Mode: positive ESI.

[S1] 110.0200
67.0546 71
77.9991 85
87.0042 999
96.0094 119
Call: Likely magnesium adduct ion: MgC2H4N3O+. This scan alone may not settle the call. (p = 0.90). It comes off at 180 s.

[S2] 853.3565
84.0445 107 C4H6NO+
91.9141 60
110.0601 476 C6H8NO+
125.0713 246 C6H9N2O+
126.0552 374 C6H8NO2+
128.0706 141 C6H10NO2+
151.0871 161 C8H11N2O+
152.0708 494 C8H10NO2+
167.0818 708 C8H11N2O2+
168.0659 53 C8H10NO3+
169.0969 434 C8H13N2O2+
170.0815 255 C8H12NO3+
193.0979 51 C10H13N2O2+
211.1079 999 C10H15N2O3+
212.0921 107 C10H14NO4+
229.1186 299 C10H17N2O4+
240.0874 55 C11H14NO5+
247.1284 112 C10H19N2O5+
258.0973 201 C11H16NO6+
276.1076 193 C11H18NO7+
398.1915 137
416.2014 67 C30H26NO+
Call: Best ion formula, uncertain: C35H57N4O20+. (p = 0.57). It comes off at 169 s.

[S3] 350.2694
58.0657 133 C3H8N+
67.0546 22 C5H7+
85.0651 38 C5H9O+
91.0544 508 C7H7+
146.0601 35 C9H8NO+
219.0456 35
220.0522 88
242.2109 32 C14H28NO2+
258.2061 176 C14H28NO3+ (loss of C7H8)
305.1494 22
350.2699 999 precursor
Call: Likely formula C21H36NO3 ([M]+, ion C21H36NO3+). (p = 0.81). It comes off at 172 s.
Possible structures for C21H36NO3 [M]+ (probability): C[N+](C)(CCCCCCCCCCC(O)C(=O)O)Cc1ccccc1 (in silico): 0.22; none of these: 0.78

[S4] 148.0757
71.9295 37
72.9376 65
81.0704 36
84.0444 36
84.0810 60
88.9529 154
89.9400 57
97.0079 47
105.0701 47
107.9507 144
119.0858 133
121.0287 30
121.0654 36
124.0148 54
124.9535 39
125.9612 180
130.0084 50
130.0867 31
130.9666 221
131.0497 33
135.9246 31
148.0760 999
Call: Best ion formula, uncertain: C9H10NO+. It comes off at 165 s.

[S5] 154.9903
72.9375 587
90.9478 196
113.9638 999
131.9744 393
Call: Likely inorganic or metal-containing ion. (p = 0.80). It comes off at 166 s.

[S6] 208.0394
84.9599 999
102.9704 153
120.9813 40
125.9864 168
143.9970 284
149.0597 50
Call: Likely calcium adduct ion: CaC7H10N3O2+. (p = 0.80). It comes off at 179 s.

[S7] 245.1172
84.0808 60
86.0966 66
105.0690 71
111.0438 80 C6H7O2+
172.0886 999 C12H12O+•
185.0977 197
245.1174 398 precursor
Call: Likely formula C15H16O3 ([M+H]+, ion C15H17O3+). (p = 0.87). It comes off at 171 s.

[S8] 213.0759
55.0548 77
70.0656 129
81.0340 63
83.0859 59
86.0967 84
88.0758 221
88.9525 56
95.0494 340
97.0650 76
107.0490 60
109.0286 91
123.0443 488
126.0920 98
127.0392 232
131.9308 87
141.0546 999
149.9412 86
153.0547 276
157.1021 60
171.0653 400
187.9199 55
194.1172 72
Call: Losses from the precursor: C2H2O to 171.0653, C2H4O2 to 153.0547. By mass alone: 153.0547 C8H9O3+, 141.0546 C7H9O3+, 127.0392 C6H7O3+, 123.0443 C7H7O2+, 109.0286 C6H5O2+, 97.0650 C6H9O+, 95.0494 C6H7O+, 83.0859 C6H11+, 81.0340 C5H5O+, 70.0656 C4H8N+, 55.0548 C4H7+. It comes off at 173 s.

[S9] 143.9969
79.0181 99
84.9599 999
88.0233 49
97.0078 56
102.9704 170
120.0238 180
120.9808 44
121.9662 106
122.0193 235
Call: Likely inorganic or metal-containing ion. This scan alone may not settle the call. (p = 0.78). It comes off at 178 s.

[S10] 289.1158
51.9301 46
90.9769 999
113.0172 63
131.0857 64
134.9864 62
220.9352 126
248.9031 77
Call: Composition C13H18N2NaO4+; not identified further. Another ion of the same compound would help confirm this. It comes off at 172 s.

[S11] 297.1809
81.0700 40 C6H9+
84.9600 111
121.0399 55 C6H5N2O+
139.0504 999 C6H7N2O2+
158.9284 57
176.9382 59
204.9339 68
232.9285 534
250.9384 241
297.1812 534 precursor
Call: Best ion formula, uncertain: C15H25N2O4+. Another ion of the same compound would help confirm this. (p = 0.62). It comes off at 166 s.

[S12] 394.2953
53.0736 29
58.0657 69 C3H8N+
91.0543 564 C7H7+
118.9519 29
120.0165 33
160.1555 30
178.0862 34 C10H12NO2+
302.2319 166 C16H32NO4+ (loss of C7H8)
394.2958 999 precursor
Call: Best ion formula, uncertain: C23H40NO4+. (p = 0.74). It comes off at 169 s.

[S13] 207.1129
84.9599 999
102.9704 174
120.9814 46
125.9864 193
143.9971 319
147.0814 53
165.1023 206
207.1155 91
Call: Likely calcium adduct ion: CaC5H19N4O2+. (p = 0.59). It comes off at 172 s.

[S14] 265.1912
52.0249 40
55.0550 280 C4H7+
59.0499 48 C3H7O+
78.9347 51
81.0706 57 C6H9+
83.0496 54 C5H7O+
101.0598 431 C5H9O2+
109.0760 80 C6H9N2+
135.0808 59 C9H11O+
149.8780 54
165.1387 502 C10H17N2+
182.0503 102
219.8897 56
245.1059 53
265.1903 999 precursor
Call: Best ion formula, uncertain: C15H25N2O2+. (p = 0.63). It comes off at 178 s.

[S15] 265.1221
54.0143 28
54.9148 33
75.0265 60
79.0548 36 C6H7+
104.8955 35
119.8849 37
120.8336 44
131.0492 219 C9H7O+
133.0655 91 C9H9O+
145.0648 159 C10H9O+
171.0811 174 C12H11O+ (loss of C6H6O)
265.1231 999 precursor
Call: Composition C18H17O2+; not identified further. This scan alone may not settle the call. (p = 0.98). It comes off at 168 s.

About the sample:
Organism or sample type: Rattus norvegicus
Acquired on: Q Exactive
Preparation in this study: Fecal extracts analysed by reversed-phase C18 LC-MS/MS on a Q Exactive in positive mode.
Material: feces
Treatment: prebiotic diet
Setting: normal light-dark cycle
Project: ONR Primary - Rat - fecal
MassIVE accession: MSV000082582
